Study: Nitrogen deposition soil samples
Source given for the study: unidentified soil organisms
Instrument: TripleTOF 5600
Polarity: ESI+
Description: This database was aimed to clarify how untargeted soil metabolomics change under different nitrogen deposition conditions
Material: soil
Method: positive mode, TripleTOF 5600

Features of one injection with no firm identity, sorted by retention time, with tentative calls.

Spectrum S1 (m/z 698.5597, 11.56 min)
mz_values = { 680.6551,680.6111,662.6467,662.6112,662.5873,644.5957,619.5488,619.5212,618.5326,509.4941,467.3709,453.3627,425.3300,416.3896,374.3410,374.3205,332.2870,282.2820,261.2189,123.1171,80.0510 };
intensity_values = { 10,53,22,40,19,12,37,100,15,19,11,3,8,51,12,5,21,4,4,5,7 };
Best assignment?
Reads as inorganic or metal-containing ion. Confidence 0.80.

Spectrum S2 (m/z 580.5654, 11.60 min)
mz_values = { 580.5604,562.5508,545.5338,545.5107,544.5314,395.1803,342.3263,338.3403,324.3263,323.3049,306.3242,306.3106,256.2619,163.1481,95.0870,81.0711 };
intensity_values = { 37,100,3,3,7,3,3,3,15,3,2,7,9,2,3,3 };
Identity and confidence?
The ion is C37H74NO3+. This scan alone may not settle the call.

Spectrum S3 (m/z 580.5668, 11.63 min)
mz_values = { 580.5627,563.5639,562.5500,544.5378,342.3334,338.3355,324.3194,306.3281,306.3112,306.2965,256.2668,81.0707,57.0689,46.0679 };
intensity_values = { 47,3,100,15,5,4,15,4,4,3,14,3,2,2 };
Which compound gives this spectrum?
The ion is C37H74NO3+.

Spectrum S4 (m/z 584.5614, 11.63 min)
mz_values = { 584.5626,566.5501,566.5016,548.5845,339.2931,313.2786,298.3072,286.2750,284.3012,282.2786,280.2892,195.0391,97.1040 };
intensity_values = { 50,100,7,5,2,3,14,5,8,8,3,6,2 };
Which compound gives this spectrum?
A weak lead: Cer 36:0;O3, C36H73NO4, [M+H]+. This scan alone may not settle the call. Confidence 0.54.
Annotated peaks: 282.2786 C18H36NO+ | 286.2750 C17H36NO2+ | 566.5501 C36H72NO3+ (H2O lost) | 584.5626 C36H74NO4+ (precursor)

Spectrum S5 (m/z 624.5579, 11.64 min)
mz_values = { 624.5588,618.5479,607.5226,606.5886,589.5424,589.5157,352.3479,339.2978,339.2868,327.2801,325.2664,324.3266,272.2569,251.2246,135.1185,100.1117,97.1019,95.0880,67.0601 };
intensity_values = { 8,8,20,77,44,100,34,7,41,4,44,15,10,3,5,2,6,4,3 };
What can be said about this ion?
Ion formula probably C38H74NO5+.

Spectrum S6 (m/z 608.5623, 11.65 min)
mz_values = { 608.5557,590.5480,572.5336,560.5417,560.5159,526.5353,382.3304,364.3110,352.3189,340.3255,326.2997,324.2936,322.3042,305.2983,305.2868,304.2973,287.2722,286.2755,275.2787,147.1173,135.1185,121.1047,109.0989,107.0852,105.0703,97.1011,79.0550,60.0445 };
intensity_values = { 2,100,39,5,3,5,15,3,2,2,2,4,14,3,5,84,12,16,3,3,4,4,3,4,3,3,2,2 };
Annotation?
Likely the lipid Cer 38:2;O3 (C38H73NO4, [M+H]+). This scan alone may not settle the call. Confidence 0.80.
Annotated peaks: 107.0852 C8H11+ | 286.2755 C17H36NO2+ | 287.2722 C21H35+ | 305.2868 C21H37O+ | 324.2936 C20H38NO2+ | 382.3304 C23H44NO3+ | 526.5353 C37H68N+ (CH6O4 lost) | 560.5417 C37H70NO2+ (CH4O2 lost) | 590.5480 C38H72NO3+ (H2O lost)

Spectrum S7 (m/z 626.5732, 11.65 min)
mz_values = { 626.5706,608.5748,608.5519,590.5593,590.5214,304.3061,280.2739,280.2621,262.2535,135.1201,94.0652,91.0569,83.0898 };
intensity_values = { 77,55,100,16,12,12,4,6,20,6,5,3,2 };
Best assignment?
Ion formula probably C38H76NO5+. Another ion of the same compound would help confirm this. Some main peaks are unassigned, so the spectrum may be mixed.

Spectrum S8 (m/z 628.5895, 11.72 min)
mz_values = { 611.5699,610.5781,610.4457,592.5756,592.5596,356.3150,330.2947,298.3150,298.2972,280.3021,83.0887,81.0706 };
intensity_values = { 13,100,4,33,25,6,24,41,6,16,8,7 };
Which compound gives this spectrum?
Ion C38H78NO5+, likely [M+H]+ of C38H77NO5; structure open. Class: Sphingolipids. This scan alone may not settle the call. Confidence 0.87.
Annotated peaks: 81.0706 C6H9+ | 280.3021 C19H38N+ | 356.3150 C21H42NO3+ | 610.5781 C38H76NO4+ (H2O lost)
